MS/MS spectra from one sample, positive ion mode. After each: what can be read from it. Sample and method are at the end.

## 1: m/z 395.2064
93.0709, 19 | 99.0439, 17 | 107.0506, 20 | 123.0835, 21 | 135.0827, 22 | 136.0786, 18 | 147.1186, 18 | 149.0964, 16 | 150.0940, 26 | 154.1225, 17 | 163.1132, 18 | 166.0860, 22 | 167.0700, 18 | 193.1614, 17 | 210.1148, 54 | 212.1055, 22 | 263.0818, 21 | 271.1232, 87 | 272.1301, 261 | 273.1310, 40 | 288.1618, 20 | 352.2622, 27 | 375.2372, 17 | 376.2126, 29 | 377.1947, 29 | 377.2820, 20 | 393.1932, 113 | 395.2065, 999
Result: Composition C19H32NaO7+; not identified further. This ion alone may not settle the call. Eluted at 3.6 min.

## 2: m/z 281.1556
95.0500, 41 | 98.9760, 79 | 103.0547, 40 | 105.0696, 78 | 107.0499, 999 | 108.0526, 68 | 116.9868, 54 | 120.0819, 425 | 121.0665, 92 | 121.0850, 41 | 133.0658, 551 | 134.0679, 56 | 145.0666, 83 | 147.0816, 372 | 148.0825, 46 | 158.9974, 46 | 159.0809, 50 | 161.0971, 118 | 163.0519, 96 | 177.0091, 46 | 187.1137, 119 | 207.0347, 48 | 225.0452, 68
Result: Fragments with one fitting formula: 107.0499 C7H7O+, 105.0696 C8H9+. Eluted at 3.6 min.

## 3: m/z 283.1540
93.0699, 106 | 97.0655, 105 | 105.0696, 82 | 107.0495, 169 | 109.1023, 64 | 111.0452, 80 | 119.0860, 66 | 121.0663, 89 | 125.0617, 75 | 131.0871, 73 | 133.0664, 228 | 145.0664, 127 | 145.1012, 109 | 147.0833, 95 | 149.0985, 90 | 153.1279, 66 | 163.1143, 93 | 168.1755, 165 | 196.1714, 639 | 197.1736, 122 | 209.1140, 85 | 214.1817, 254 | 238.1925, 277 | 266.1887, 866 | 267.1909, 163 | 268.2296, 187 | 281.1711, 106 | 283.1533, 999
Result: Fragments with one fitting formula: 153.1279 C10H17O+, 145.1012 C11H13+, 119.0860 C9H11+, 107.0495 C7H7O+, 105.0696 C8H9+, 97.0655 C6H9O+, 93.0699 C7H9+. Eluted at 3.6 min.

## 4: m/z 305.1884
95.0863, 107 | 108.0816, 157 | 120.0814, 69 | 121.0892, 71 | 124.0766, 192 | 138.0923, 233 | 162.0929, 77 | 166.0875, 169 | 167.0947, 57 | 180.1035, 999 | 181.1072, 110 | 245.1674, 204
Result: Composition C17H25N2O3+; not identified further. Eluted at 3.7 min.

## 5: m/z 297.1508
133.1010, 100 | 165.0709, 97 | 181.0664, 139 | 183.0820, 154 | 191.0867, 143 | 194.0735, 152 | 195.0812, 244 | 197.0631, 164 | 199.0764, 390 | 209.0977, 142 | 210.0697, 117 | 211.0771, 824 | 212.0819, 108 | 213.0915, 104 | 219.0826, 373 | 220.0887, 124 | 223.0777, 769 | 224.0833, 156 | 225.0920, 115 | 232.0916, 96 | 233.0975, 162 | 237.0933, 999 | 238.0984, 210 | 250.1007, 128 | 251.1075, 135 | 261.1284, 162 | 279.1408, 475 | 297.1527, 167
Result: Precursor loses H2O to 279.1408, 2 H2O to 261.1284. Fragments with one fitting formula: 165.0709 C13H9+, 133.1010 C10H13+. Eluted at 3.8 min.

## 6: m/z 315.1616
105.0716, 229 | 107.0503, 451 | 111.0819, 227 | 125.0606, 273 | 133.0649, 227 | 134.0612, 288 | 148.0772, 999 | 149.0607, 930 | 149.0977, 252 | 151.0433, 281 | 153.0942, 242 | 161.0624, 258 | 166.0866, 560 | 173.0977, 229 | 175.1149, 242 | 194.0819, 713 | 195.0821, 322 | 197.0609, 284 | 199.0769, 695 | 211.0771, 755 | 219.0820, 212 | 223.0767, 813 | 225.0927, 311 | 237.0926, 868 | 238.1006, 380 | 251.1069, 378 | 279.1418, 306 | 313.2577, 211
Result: Tentative composition C19H23O4+. A better scan would help confirm this. Eluted at 3.8 min.

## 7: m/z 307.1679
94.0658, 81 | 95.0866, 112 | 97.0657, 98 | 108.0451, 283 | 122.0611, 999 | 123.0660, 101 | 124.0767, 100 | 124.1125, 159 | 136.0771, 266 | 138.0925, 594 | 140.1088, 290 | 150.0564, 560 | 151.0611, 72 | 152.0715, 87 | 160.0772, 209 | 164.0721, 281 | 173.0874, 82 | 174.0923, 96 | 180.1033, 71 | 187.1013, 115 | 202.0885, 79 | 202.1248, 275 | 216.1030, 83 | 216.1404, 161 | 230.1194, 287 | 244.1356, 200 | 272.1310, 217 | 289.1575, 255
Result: Precursor loses H2O to 289.1575, H2O + NH3 to 272.1310. Fragments with one fitting formula: 152.0715 C8H10NO2+, 124.1125 C8H14N+, 108.0451 C6H6NO+, 97.0657 C6H9O+, 94.0658 C6H8N+. Eluted at 3.8 min.

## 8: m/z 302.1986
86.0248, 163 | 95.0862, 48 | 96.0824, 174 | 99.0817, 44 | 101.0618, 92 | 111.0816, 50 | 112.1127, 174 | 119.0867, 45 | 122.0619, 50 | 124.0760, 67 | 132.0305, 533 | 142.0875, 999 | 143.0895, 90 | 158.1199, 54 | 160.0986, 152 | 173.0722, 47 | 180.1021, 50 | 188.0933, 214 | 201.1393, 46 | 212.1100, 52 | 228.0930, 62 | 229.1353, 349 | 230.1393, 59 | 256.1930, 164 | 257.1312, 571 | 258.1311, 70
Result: Precursor loses CH2O2 to 256.1930. Fragments with one fitting formula: 124.0760 C7H10NO+, 112.1127 C7H14N+. Eluted at 3.8 min.

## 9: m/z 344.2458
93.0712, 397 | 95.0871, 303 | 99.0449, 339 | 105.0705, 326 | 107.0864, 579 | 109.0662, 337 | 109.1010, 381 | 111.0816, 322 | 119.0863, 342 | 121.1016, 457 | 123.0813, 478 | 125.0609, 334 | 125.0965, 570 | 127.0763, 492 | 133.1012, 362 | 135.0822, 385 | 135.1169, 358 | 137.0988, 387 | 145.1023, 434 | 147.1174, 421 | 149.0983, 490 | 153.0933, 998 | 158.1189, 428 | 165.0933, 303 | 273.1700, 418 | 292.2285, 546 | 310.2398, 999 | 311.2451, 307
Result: Fragments with one fitting formula: 135.1169 C10H15+, 133.1012 C10H13+, 127.0763 C7H11O2+, 125.0965 C8H13O+, 123.0813 C8H11O+, 121.1016 C9H13+, 119.0863 C9H11+, 109.1010 C8H13+, 107.0864 C8H11+, 105.0705 C8H9+, 99.0449 C5H7O2+. Eluted at 3.8 min.

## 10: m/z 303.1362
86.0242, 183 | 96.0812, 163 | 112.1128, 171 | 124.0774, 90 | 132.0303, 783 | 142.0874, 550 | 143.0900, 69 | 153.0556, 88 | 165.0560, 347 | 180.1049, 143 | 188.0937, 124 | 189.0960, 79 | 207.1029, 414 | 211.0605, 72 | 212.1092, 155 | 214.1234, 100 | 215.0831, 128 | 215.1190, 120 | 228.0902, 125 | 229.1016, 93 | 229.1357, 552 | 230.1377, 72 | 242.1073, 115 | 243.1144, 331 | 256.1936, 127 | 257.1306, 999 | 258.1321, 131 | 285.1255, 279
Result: Precursor loses H2O to 285.1255, CH2O2 to 257.1306, C2H4O2 to 243.1144, C2H2O3 to 229.1357. Fragments with one fitting formula: 153.0556 C8H9O3+, 112.1128 C7H14N+, 96.0812 C6H10N+, 86.0242 C3H4NO2+. Eluted at 3.8 min.

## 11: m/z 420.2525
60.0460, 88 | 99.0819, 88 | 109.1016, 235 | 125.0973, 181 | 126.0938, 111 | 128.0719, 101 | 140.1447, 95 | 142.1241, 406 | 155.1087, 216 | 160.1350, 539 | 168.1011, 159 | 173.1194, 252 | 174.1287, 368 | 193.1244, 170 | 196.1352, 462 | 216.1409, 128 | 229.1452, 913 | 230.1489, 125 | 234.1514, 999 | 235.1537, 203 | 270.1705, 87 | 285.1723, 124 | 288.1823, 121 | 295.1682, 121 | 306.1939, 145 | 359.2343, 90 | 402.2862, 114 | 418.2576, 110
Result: Fragments with one fitting formula: 174.1287 C12H16N+, 109.1016 C8H13+. Eluted at 3.9 min.

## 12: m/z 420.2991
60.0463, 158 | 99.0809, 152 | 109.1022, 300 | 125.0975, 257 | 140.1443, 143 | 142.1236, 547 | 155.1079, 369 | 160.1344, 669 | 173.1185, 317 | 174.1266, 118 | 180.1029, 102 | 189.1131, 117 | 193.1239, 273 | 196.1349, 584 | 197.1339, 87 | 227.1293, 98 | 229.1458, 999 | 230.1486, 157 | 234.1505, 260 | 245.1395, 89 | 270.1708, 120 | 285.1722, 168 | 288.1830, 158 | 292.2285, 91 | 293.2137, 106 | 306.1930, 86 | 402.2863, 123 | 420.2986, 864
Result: Fragments with one fitting formula: 142.1236 C8H16NO+, 140.1443 C9H18N+, 99.0809 C6H11O+. Eluted at 3.9 min.

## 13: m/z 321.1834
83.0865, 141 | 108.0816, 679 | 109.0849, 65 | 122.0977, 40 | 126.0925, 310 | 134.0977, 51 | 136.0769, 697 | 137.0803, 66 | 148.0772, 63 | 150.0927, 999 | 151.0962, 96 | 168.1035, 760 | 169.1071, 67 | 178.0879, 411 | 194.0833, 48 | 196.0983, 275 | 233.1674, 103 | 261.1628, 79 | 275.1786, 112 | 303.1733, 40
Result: Precursor loses CH2O2 to 275.1786. Fragments with one fitting formula: 108.0816 C7H10N+. Eluted at 3.9 min.

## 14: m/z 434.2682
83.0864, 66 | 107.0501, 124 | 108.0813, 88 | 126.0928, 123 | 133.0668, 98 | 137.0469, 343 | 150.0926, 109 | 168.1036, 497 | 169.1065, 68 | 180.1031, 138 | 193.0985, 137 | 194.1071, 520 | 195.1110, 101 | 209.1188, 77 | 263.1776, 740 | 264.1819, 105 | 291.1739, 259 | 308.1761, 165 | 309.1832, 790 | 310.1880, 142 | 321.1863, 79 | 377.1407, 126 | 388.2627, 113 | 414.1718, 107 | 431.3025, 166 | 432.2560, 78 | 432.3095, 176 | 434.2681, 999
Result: Precursor loses CH2O2 to 388.2627. Fragments with one fitting formula: 108.0813 C7H10N+, 107.0501 C7H7O+, 83.0864 C6H11+. Eluted at 3.9 min.

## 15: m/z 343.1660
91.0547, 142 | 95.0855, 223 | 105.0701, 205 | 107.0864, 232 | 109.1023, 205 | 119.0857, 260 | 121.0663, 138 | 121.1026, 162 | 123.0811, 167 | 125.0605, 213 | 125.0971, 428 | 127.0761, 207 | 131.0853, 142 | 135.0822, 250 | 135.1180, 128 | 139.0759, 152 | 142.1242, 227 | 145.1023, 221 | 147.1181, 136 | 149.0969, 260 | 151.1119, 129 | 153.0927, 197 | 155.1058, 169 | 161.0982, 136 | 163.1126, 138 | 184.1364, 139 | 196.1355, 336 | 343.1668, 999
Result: Tentative composition C19H23N2O4+. Eluted at 3.9 min.
Fragment ions: 91.0547 = C7H7+ | 95.0855 = C7H11+ | 105.0701 = C8H9+ | 107.0864 = C8H11+ | 109.1023 = C8H13+ | 119.0857 = C9H11+ | 123.0811 = C8H11O+ | 125.0605 = C7H9O2+ | 125.0971 = C8H13O+ | 127.0761 = C7H11O2+ | 131.0853 = C10H11+ | 135.1180 = C10H15+ | 139.0759 = C8H11O2+ | 145.1023 = C11H13+ | 149.0969 = C10H13O+ | 151.1119 = C10H15O+ | 163.1126 = C11H15O+ | 343.1668 = C19H23N2O4+ (precursor)
Chance of each structure for C19H22N2O4 [M+H]+: Cc1ccc(C(C)C)c(OCC(=O)Nc2ccc(C)cc2[N+](=O)[O-])c1: 5% | CCc1ccc(C2CC(C)CCN2C(=O)c2cccc(C(=O)O)n2)o1: 4% | COc1ccccc1CC(N)=NOC(=O)COc1cccc(C)c1C: 3% | CCc1ccc(C2CC(C)CCN2C(=O)c2ccc(C(=O)O)nc2)o1: 3% | other: 85%

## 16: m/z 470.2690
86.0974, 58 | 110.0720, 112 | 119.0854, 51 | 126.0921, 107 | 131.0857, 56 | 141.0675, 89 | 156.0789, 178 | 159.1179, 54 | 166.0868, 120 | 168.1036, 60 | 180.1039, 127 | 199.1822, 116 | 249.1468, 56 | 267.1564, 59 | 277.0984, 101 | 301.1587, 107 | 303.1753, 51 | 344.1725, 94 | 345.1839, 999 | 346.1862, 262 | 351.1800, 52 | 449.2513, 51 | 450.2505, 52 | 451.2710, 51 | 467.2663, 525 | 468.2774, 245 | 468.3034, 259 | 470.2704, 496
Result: Fragments with one fitting formula: 131.0857 C10H11+, 126.0921 C7H12NO+, 119.0854 C9H11+. Eluted at 3.9 min.

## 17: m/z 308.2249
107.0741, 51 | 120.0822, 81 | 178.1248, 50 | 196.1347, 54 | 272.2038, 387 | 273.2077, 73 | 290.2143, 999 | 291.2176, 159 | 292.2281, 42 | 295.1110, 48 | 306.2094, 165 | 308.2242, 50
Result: Precursor loses H2O to 290.2143, 2 H2O to 272.2038. Eluted at 4.0 min.

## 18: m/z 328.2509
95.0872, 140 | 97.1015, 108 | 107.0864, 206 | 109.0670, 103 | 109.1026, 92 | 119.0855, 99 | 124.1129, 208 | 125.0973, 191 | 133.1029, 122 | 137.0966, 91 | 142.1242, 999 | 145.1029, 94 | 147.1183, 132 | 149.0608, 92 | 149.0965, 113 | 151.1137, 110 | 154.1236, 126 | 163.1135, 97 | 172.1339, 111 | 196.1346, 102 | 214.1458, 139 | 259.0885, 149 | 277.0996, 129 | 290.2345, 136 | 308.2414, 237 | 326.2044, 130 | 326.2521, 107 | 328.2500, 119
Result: Fragments with one fitting formula: 154.1236 C9H16NO+, 124.1129 C8H14N+, 119.0855 C9H11+, 107.0864 C8H11+, 97.1015 C7H13+. Eluted at 4.0 min.

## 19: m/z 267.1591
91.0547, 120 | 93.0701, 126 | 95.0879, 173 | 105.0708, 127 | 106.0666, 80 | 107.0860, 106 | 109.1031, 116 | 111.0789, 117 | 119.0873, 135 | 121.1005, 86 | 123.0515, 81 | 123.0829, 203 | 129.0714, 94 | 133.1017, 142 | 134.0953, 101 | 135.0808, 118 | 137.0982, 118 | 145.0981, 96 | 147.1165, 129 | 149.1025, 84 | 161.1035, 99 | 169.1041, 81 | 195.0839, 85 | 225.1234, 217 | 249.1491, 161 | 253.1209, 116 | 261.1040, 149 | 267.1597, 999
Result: Tentative composition C15H23O4+. Eluted at 4.0 min.

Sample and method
Species: Mus musculus
MS platform: impact
Preparation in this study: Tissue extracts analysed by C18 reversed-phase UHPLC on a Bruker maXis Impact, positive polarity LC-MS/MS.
Method: C18 RP-UHPLC positive maXis Impact
Treatment: Trichomonas colonization
Material: vagina
Tags: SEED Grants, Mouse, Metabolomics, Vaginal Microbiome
